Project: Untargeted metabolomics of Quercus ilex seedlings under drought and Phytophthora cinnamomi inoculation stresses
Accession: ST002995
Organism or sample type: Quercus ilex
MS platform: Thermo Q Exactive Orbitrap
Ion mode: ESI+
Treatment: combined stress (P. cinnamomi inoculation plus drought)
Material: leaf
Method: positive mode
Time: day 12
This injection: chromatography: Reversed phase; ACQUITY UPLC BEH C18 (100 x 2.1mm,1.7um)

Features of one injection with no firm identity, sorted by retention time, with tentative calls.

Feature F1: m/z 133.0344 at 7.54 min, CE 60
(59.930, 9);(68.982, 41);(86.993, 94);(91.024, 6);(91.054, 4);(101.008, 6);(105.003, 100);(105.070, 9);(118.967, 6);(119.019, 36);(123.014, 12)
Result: Reads as magnesium adduct ion (MgC3H9O4+).

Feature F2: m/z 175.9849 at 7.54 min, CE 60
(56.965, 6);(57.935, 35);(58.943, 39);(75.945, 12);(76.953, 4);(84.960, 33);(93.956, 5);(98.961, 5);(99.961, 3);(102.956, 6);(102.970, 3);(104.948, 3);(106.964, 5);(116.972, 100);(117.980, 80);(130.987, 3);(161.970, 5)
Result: Reads as inorganic or metal-containing ion.

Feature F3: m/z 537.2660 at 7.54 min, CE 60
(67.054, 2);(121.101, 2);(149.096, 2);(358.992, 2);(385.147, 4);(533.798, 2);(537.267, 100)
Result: Ion formula probably C26H42NaO10+.

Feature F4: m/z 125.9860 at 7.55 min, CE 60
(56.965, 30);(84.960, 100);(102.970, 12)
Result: Reads as calcium adduct ion (CaC3H4NO2+).

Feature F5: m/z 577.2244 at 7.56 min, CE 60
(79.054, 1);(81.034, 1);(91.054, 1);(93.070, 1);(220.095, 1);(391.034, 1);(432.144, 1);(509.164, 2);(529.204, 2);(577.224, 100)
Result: Ion formula probably C27H38NaO12+. A better scan would help confirm this.

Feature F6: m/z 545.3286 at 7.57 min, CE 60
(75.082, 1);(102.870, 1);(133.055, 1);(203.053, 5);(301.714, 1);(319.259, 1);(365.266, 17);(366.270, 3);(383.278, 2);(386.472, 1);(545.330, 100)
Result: Ion formula probably C26H50NaO10+.

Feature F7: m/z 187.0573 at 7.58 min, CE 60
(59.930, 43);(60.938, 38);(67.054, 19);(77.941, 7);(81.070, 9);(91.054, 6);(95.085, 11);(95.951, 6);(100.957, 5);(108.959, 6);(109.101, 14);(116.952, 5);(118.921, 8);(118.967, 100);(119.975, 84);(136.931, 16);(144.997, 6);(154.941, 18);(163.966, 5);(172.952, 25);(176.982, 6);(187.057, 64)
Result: Reads as inorganic or metal-containing ion.

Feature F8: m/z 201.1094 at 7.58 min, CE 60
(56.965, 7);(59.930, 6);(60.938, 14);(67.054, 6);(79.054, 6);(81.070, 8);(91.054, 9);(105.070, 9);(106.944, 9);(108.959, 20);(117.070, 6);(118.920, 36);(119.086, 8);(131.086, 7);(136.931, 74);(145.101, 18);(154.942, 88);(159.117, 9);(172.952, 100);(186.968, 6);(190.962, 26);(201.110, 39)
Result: Reads as inorganic or metal-containing ion.

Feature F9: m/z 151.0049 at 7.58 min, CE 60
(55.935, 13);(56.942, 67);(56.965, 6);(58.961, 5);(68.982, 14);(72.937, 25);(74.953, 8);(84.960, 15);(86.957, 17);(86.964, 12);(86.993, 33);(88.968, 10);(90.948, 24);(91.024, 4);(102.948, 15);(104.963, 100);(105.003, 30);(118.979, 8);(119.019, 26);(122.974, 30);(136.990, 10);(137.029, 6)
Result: Reads as inorganic or metal-containing ion.

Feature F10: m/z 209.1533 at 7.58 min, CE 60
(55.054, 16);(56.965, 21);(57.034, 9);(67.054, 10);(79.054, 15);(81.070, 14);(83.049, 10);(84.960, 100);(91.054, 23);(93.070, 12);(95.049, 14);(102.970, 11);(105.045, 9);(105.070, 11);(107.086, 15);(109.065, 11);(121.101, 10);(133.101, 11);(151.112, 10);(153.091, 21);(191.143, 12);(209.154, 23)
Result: The ion is C13H21O2+.

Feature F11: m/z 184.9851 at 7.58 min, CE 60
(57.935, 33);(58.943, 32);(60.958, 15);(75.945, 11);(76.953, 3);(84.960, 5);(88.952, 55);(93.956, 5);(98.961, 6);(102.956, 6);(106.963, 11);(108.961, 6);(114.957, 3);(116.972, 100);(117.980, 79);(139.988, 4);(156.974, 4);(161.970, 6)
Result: Reads as inorganic or metal-containing ion.

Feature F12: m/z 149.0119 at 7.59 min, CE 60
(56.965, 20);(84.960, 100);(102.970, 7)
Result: Reads as calcium adduct ion (CaC3H9O4+).

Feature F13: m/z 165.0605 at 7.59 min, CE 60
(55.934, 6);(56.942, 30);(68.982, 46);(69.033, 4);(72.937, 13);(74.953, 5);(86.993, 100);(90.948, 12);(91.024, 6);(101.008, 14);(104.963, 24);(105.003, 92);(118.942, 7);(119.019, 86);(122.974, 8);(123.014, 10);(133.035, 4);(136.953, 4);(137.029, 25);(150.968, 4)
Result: Reads as magnesium adduct ion (MgC4H13O5+). The spectrum may be mixed.

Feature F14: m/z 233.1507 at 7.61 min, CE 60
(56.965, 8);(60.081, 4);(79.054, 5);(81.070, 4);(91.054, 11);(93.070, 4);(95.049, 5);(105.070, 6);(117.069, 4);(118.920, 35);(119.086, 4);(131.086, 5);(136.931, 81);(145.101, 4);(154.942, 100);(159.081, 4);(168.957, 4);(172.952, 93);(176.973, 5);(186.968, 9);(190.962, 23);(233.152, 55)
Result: Reads as inorganic or metal-containing ion.

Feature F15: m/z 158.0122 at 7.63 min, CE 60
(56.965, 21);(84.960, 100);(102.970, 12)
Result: Reads as inorganic or metal-containing ion.

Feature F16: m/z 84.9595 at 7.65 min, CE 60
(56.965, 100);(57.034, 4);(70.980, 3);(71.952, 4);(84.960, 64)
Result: Reads as inorganic or metal-containing ion.

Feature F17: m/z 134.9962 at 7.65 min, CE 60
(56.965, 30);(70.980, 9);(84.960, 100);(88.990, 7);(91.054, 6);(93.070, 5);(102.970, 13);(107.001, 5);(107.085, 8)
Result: Reads as calcium adduct ion (CaC2H7O4+).

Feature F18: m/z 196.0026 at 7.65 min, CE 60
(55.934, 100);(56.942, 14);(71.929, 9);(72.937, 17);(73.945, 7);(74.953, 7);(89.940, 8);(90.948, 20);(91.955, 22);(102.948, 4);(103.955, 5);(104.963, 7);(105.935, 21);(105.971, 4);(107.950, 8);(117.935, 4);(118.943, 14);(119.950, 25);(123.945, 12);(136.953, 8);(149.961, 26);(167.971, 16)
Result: Reads as inorganic or metal-containing ion.

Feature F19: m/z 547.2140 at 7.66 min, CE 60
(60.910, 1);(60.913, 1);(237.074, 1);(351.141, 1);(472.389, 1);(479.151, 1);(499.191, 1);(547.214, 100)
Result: Likely formula C26H36O11 ([M+Na]+, ion C26H36NaO11+).

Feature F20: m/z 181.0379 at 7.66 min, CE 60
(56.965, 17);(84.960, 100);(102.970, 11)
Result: Reads as inorganic or metal-containing ion. The spectrum may be mixed.

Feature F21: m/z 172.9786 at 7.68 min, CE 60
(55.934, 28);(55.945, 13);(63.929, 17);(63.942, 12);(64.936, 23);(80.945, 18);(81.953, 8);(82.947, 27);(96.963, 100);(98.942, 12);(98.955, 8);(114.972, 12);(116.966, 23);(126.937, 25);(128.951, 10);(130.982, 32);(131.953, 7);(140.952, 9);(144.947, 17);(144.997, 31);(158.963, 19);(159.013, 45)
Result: Reads as inorganic or metal-containing ion.

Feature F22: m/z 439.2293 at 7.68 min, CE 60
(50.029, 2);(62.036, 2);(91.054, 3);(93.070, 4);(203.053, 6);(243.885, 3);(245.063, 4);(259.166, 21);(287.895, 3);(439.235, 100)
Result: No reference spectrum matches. Formula: undetermined. Neutral losses: C6H12O6 to 259.166. Small ions: 93.070 C7H9+, 91.054 C7H7+.
